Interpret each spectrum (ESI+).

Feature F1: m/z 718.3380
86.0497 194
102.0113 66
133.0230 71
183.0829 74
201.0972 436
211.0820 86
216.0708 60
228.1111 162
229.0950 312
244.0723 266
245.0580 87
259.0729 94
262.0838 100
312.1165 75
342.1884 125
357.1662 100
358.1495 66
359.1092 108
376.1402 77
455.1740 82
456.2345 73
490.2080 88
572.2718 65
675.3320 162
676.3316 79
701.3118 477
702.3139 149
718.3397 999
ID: Ranked ion formulas (unconfirmed): C42H49NNaO8+ (score 0.11, explains 94%). Neutral losses: NH3 to 701.3118, HNCO to 675.3320. Elutes at 2.3 min.

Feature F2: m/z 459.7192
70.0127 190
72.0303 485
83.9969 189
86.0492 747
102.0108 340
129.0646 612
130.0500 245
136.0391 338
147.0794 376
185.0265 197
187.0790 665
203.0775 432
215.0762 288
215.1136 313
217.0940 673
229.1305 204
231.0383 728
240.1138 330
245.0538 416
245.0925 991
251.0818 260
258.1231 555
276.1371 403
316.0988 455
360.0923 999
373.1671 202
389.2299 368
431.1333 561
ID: Not annotated. Elutes at 2.4 min.

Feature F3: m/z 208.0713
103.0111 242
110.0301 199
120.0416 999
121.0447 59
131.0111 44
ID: Ranked ion formulas (unconfirmed): C9H10N3O3+ (score 0.15, explains 41%). Elutes at 2.8 min.

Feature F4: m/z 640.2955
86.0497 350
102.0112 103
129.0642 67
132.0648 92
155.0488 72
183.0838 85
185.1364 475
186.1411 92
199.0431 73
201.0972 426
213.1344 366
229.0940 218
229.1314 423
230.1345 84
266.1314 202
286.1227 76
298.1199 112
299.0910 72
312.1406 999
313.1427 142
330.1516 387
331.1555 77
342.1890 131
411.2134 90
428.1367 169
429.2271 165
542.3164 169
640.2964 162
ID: Neutral losses: H3PO4 to 542.3164. Elutes at 2.8 min.

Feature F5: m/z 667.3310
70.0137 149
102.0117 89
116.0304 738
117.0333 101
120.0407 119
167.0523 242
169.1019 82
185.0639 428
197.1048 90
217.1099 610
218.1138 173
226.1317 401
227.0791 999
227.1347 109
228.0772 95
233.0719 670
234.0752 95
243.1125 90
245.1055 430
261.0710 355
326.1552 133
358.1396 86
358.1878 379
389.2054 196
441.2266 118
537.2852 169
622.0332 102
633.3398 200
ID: Neutral losses: H2S to 633.3398. Elutes at 3.2 min.

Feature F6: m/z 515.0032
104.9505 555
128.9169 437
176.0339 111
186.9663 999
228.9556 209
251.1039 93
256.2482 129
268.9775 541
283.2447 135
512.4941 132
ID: Reads as inorganic or metal-containing ion. Elutes at 5.9 min.

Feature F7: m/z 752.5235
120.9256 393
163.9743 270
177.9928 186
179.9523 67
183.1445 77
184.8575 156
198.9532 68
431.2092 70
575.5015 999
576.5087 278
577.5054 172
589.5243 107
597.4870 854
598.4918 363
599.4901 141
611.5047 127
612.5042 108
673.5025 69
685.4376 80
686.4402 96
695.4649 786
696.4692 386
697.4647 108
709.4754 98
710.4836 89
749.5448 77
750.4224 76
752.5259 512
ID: Ranked ion formulas (unconfirmed): C40H76NNaO8P+ (score 0.14, explains 84%). Neutral losses: C2H8NO4P to 611.5047. Elutes at 7.0 min.

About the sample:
Source: Paenibacillus peoriae
Mass spectrometer: impact HD
Sample: setting: growth temperature 28 C; extract: water; strain: DSM 8320; medium: DSMZ medium 830
Data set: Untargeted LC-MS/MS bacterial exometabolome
